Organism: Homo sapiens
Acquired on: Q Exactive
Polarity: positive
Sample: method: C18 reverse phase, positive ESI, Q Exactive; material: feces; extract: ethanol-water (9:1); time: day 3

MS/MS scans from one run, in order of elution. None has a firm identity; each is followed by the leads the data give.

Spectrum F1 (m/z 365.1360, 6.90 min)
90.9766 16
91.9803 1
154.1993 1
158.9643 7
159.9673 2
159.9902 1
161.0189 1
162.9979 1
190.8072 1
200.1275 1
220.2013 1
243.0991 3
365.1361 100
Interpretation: Ion formula probably C20H22NaO5+. This ion alone may not settle the call.

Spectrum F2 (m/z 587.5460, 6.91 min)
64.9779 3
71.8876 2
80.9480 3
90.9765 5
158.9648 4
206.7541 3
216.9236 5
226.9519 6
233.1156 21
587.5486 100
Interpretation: Composition C36H72N2NaO2+; not identified further. This ion alone may not settle the call.

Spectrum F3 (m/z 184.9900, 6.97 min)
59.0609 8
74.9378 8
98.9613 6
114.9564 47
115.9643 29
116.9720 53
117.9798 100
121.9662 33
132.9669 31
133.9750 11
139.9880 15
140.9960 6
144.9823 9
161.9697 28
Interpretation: Likely inorganic or metal-containing ion.
